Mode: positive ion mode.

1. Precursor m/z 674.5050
strong (>30%): 117.0907 [C6H13O2+]
medium (5-30%): 115.0742 118.0928 101.0950 184.0723 175.1307
weak (<5%): 116.0760 171.1373 239.1009 133.0821 119.0973 327.2183 123.0735 203.1496 326.1256 233.1730 191.1038 279.1703 621.2040 193.1051 480.3295 253.1603
Annotation: [M+NH4]+ of C33H68O12; best candidate, uncertain: PPG (11), CC(O)COC(C)COC(C)COC(C)COC(C)COC(C)COC(C)COC(C)COC(C)COC(C)COC(C)CO. Likely class: Organooxygen compounds. A better scan would help confirm this. tR 2071 s.
Ranked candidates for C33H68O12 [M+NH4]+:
PPG (11), CC(O)COC(C)COC(C)COC(C)COC(C)COC(C)COC(C)COC(C)COC(C)COC(C)COC(C)CO, p=66%
something else, p=34%

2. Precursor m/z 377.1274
strong (>30%): 284.1264 [C15H16N4O2+•] 255.1228 312.1561
medium (5-30%): 283.1194 [C15H15N4O2+] 136.0494 227.0893 [C15H15S+] 285.1228 [C16H17N2O3+] 256.1074 [C14H14N3O2+] 241.0682 [C15H13OS+] 226.0827 [C9H12N3O4+] 213.0755 228.0923 [C10H16N2O2S+•] 320.0508 331.0807 303.0491 166.0943 269.0975 215.0613 137.0957 [C9H13O+] 257.1248 196.0828 184.0857
Annotation: Best ion formula, uncertain: C17H21N4O4S+. tR 737 s.

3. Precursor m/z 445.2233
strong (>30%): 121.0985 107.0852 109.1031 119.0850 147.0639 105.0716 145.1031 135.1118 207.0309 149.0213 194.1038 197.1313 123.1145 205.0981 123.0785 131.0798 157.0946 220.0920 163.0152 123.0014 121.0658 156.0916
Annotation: Best ion formula, uncertain: C25H33O7+. A better scan would help confirm this. Much of the strong signal is not assigned to this ion. tR 2090 s.

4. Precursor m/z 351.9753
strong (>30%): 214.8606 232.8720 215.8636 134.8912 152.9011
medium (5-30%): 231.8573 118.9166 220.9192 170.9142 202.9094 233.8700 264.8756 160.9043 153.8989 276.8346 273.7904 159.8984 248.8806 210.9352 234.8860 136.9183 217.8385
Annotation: Reads as inorganic or metal-containing ion. tR 299 s.

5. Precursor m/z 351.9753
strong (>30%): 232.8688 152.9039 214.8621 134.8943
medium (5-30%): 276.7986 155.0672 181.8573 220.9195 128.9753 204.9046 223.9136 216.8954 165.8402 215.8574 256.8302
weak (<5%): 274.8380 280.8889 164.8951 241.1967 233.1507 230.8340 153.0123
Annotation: Reads as inorganic or metal-containing ion. tR 462 s.

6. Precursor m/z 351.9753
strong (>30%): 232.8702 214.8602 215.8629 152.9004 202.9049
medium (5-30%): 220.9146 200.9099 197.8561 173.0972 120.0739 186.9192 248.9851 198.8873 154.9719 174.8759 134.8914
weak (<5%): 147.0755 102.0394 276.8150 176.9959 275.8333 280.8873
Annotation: Reads as inorganic or metal-containing ion. tR 371 s.

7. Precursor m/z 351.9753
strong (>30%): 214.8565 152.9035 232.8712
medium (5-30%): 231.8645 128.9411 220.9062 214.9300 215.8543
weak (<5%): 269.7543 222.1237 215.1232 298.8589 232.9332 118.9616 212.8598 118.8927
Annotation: Reads as inorganic or metal-containing ion. tR 447 s.

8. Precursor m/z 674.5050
strong (>30%): 117.0904 [C6H13O2+]
medium (5-30%): 175.1314 115.0742 101.0947 118.0942
weak (<5%): 135.1175 116.0752 119.0866 153.0877 113.0619 309.2830 233.1676
Annotation: [M+NH4]+ of C33H68O12; best candidate, uncertain: PPG (11), CC(O)COC(C)COC(C)COC(C)COC(C)COC(C)COC(C)COC(C)COC(C)COC(C)COC(C)CO. Likely class: Organooxygen compounds. tR 2068 s.
Ranked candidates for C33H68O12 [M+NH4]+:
PPG (11), CC(O)COC(C)COC(C)COC(C)COC(C)COC(C)COC(C)COC(C)COC(C)COC(C)COC(C)CO, p=66%
something else, p=34%

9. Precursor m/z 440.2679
strong (>30%): 101.0227 [C4H5O3+] 117.0182 [C4H5O4+] 134.9745 [C3H3O4S+]
medium (5-30%): 180.9783 100.0085 107.0839 121.0999 119.0816 159.1141 105.0696 [C8H9+] 133.0944
weak (<5%): 109.0958 162.9691 [C4H3O5S+] 135.1106 118.0204 161.1288 157.1023 102.0249 267.1482 171.1230 145.1062 136.9743
Annotation: [M+NH4]+ of C20H38O7S; best candidate, uncertain: Docusate, CCCCC(CC)COC(=O)CC(C(=O)OCC(CC)CCCC)S(=O)(=O)O. tR 2081 s.
Ranked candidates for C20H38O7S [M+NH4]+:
Docusate, CCCCC(CC)COC(=O)CC(C(=O)OCC(CC)CCCC)S(=O)(=O)O, p=61%
something else, p=39%

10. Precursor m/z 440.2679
strong (>30%): 101.0229 [C4H5O3+] 134.9752 [C3H3O4S+] 117.0191 [C4H5O4+]
medium (5-30%): 180.9773 109.0992 121.0976 100.0117 119.0866 107.0870 162.9659 102.0283 135.1136 133.1016 [C10H13+] 118.0190
weak (<5%): 136.9707 [C2HO7+] 135.9765 130.0940 415.2025 143.0859 277.1325 127.0760 175.1474
Annotation: [M+NH4]+ of C20H38O7S; best candidate, uncertain: Docusate, CCCCC(CC)COC(=O)CC(C(=O)OCC(CC)CCCC)S(=O)(=O)O. tR 2078 s.
Ranked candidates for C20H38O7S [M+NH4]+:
Docusate, CCCCC(CC)COC(=O)CC(C(=O)OCC(CC)CCCC)S(=O)(=O)O, p=61%
something else, p=39%

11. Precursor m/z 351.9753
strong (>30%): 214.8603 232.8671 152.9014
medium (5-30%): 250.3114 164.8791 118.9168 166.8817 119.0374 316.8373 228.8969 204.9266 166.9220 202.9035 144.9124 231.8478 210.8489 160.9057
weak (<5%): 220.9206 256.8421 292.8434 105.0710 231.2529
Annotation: Reads as inorganic or metal-containing ion. tR 420 s.

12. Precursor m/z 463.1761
strong (>30%): 283.1178 [C7H19N6O4S+]
medium (5-30%): 284.1190 311.1474 [C14H21N3O5+•] 299.1141 254.0799 255.1166 [C12H19N2O2S+] 365.0884 282.1091 [C12H16N3O5+] 101.0227 [C4H5O3+] 312.1567 285.1250
weak (<5%): 393.1222 [C17H21N4O5S+] 297.1271 256.1110 313.1545 240.0931 392.1389 241.0701 269.1330 366.0773 300.1158 267.0860
Annotation: Best ion formula, uncertain: C20H27N6O5S+. A better scan would help confirm this. tR 1259 s.
Ranked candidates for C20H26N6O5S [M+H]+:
CCCc1nc(C)c2c(=O)[nH]c(-c3cc(S(=O)(=O)NCCNC=O)ccc3OCC)nn12 (in silico), p=13%
something else, p=87%

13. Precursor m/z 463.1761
strong (>30%): 283.1194 [C15H15N4O2+]
medium (5-30%): 284.1191 311.1477 [C14H21N3O5+•] 255.1197 365.0941 [C18H15N5O2S+•] 299.1143 [C15H15N4O3+] 254.0839 166.0984 [C8H12N3O+] 282.1135 101.0239 [C4H5O3+]
weak (<5%): 256.1039 [C9H14N5O4+] 366.0916 [C19H16N3O3S+] 393.1171 286.1382 312.1544 225.0775 394.1264 269.1273 240.0946 313.1630 109.0747 278.1219
Annotation: Best ion formula, uncertain: C20H27N6O5S+. A better scan would help confirm this. tR 1262 s.
Ranked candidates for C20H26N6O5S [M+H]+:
CCCc1nc(C)c2c(=O)[nH]c(-c3cc(S(=O)(=O)NCCNC=O)ccc3OCC)nn12 (in silico), p=11%
something else, p=89%

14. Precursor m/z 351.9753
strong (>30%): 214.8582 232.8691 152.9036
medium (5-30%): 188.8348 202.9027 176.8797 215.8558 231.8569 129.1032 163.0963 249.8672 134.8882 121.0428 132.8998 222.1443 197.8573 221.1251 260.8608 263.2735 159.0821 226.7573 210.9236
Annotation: Reads as inorganic or metal-containing ion. tR 414 s.

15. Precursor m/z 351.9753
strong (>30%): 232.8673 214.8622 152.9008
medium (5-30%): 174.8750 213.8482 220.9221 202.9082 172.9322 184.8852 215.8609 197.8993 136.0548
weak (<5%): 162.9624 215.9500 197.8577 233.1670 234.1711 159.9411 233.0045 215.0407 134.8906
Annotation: Reads as inorganic or metal-containing ion. tR 374 s.

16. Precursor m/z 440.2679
strong (>30%): 101.0232 [C4H5O3+] 134.9735 117.0179 [C4H5O4+]
medium (5-30%): 180.9783 100.0123 131.0827 102.0270 135.1181 118.0221 149.1325 [C11H17+] 107.0842 119.0837 162.9698 [C4H3O5S+]
weak (<5%): 415.1963 109.1023 105.0637 177.1653 135.9766 147.1206 132.0852 161.1305 140.1039
Annotation: [M+NH4]+ of C20H38O7S; best candidate, uncertain: Docusate, CCCCC(CC)COC(=O)CC(C(=O)OCC(CC)CCCC)S(=O)(=O)O. tR 2084 s.
Ranked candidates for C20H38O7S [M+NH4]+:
Docusate, CCCCC(CC)COC(=O)CC(C(=O)OCC(CC)CCCC)S(=O)(=O)O, p=61%
something else, p=39%

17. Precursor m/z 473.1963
strong (>30%): 284.1232 312.1646 [C19H24N2S+•] 283.1152 331.0807
medium (5-30%): 377.1306 [C20H19N5OS+•] 313.1612 299.1430 [C14H23N2O3S+] 285.1192 280.1237 [C14H20N2O2S+•] 314.1580 [C19H24NOS+] 113.0589 [C6H9O2+] 320.0506 267.8358 137.0894 303.0532 231.8837 332.0905 349.0924 387.2079 314.7778 181.0943 265.0896 [C14H17O3S+]
Annotation: Best ion formula, uncertain: C22H29N6O4S+. tR 885 s.
Ranked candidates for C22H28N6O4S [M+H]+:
CCCc1nc(C)c2c(=O)[nH]c(-c3cc(S(=O)(=O)N4C=CN(C)CC4)ccc3OCC)nn12 (in silico), p=11%
something else, p=89%

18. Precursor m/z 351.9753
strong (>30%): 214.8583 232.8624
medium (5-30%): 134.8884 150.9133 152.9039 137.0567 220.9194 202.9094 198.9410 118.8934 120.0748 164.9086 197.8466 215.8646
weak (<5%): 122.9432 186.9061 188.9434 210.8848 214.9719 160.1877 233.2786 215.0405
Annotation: Reads as inorganic or metal-containing ion. tR 417 s.

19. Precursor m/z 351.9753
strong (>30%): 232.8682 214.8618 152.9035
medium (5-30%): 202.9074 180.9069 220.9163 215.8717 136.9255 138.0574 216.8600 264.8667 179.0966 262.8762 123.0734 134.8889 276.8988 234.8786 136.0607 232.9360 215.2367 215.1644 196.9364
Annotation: Reads as inorganic or metal-containing ion. tR 296 s.

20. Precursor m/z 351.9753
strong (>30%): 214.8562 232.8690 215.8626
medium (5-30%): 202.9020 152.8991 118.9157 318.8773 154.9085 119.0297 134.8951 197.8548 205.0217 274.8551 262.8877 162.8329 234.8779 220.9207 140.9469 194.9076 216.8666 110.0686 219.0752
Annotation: Reads as inorganic or metal-containing ion. tR 450 s.

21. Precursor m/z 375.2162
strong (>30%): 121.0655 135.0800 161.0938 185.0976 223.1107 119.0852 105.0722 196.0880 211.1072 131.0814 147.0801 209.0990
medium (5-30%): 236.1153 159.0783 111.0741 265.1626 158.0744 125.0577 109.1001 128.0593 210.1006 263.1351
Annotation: C22H31O5+; most likely C22H30O5 as [M+H]+. No structure assigned. Much of the strong signal is not assigned to this ion. tR 1247 s.

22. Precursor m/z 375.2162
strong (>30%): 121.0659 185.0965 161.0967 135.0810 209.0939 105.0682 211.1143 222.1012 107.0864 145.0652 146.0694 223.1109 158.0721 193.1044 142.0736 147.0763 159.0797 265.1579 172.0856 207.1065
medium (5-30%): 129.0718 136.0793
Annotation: C22H31O5+; most likely C22H30O5 as [M+H]+. No structure assigned. Much of the strong signal is not assigned to this ion. tR 1250 s.

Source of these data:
Organism or sample type: Homo sapiens
Instrument: 6530 QTOF
Run details: time: 1 h
Dataset: sildenafil human invitro metabolites as time
Tags: sildenafil, metabolism
